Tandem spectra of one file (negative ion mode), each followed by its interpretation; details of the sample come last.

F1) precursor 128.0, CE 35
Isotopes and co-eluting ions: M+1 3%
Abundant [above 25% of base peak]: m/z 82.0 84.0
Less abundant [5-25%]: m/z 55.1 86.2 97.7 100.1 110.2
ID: Best ion formula, uncertain: C5H6NO3-. This scan alone may not settle the call. RT 10.2 min.

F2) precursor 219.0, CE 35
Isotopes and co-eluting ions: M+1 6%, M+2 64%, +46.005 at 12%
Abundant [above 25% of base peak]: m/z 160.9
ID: Best ion formula, uncertain: C8H5Cl2O3-. This scan alone may not settle the call. RT 10.3 min.

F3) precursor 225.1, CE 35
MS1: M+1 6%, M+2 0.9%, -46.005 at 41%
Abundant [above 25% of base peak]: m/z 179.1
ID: Best ion formula, uncertain: C7H13O8-. Another ion of the same compound would help confirm this. RT 10.2 min.

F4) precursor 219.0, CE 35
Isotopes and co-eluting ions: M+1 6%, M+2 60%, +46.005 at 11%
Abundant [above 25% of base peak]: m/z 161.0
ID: [M-H]- of C8H6Cl2O3; best candidate, uncertain: 2,4-Dichlorophenoxyacetic acid, O=C(O)COc1ccc(Cl)cc1Cl. (p = 0.55). RT 10.3 min.
Candidates for C8H6Cl2O3 [M-H]-, with the chance of each: 2,4-Dichlorophenoxyacetic acid, O=C(O)COc1ccc(Cl)cc1Cl 55% | not listed 45%

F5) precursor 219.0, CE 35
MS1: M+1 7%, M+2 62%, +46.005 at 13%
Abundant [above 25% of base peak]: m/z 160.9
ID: Best ion formula, uncertain: C8H5Cl2O3-. This scan alone may not settle the call. RT 10.2 min.

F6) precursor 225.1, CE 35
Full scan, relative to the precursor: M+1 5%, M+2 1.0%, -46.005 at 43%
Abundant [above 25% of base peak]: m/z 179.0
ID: Best ion formula, uncertain: C7H13O8-. Another ion of the same compound would help confirm this. RT 10.3 min.

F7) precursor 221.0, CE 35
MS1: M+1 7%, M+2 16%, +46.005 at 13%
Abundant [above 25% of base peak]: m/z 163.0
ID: Best ion formula, uncertain: C8H5Cl2O3-. What was isolated is the M+2 isotope of that ion. RT 10.3 min.

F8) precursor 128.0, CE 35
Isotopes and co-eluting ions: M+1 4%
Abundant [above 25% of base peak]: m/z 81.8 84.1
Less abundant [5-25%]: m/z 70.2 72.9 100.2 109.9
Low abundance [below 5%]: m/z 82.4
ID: Best ion formula, uncertain: C5H6NO3-. This scan alone may not settle the call. RT 10.2 min.

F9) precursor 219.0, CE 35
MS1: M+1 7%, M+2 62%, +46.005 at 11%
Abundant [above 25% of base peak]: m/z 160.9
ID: Composition C8H5Cl2O3-; not identified further. This scan alone may not settle the call. RT 10.3 min.

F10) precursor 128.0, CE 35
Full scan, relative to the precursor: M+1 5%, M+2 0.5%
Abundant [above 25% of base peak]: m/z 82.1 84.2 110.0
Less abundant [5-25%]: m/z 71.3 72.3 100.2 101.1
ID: Best ion formula, uncertain: C5H6NO3-. RT 10.2 min.

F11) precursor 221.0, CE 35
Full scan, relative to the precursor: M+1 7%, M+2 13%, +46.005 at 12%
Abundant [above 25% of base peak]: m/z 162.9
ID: Composition C8H5Cl2O3-; not identified further. What was isolated is the M+2 isotope of that ion. RT 10.2 min.

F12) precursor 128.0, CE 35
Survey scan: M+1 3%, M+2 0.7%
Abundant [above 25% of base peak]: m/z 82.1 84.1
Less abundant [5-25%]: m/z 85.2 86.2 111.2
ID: Best ion formula, uncertain: C5H6NO3-. This scan alone may not settle the call. RT 10.1 min.

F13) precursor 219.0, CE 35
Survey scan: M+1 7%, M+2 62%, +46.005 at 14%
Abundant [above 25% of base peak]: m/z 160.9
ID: Best ion formula, uncertain: C8H5Cl2O3-. This scan alone may not settle the call. RT 10.2 min.

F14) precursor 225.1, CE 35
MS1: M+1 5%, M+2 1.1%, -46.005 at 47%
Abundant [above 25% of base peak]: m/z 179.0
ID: Best ion formula, uncertain: C7H13O8-. Another ion of the same compound would help confirm this. RT 10.3 min.

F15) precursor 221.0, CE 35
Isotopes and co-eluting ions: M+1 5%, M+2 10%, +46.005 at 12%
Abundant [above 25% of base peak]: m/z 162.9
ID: [M-H]- of C8H6Cl2O3; best candidate, uncertain: 2,4-Dichlorophenoxyacetic acid, O=C(O)COc1ccc(Cl)cc1Cl. What was isolated is the M+2 isotope of that ion. (p = 0.53). RT 10.3 min.

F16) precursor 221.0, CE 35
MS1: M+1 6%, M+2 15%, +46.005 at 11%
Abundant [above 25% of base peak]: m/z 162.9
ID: Composition C8H5Cl2O3-; not identified further. What was isolated is the M+2 isotope of that ion. RT 10.2 min.

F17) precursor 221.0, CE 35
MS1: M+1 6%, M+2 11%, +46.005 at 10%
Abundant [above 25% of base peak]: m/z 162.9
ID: Composition C8H5Cl2O3-; not identified further. What was isolated is the M+2 isotope of that ion. RT 10.1 min.

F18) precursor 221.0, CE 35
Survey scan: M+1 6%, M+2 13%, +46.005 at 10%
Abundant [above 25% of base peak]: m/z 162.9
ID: Composition C8H5Cl2O3-; not identified further. What was isolated is the M+2 isotope of that ion. RT 10.2 min.

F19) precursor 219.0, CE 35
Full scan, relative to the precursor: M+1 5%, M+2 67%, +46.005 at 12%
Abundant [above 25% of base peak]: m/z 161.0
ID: Composition C8H5Cl2O3-; not identified further. RT 10.2 min.

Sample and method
Listed for the study as a whole: Jatropha curcas, blank sample
Instrument: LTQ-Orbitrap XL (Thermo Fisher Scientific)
Sample metadata: dev stage: stage 4; organism: Jatropha curcas; tissue: fruit; isolate: KDRI2022_SE15_JC0004
Project: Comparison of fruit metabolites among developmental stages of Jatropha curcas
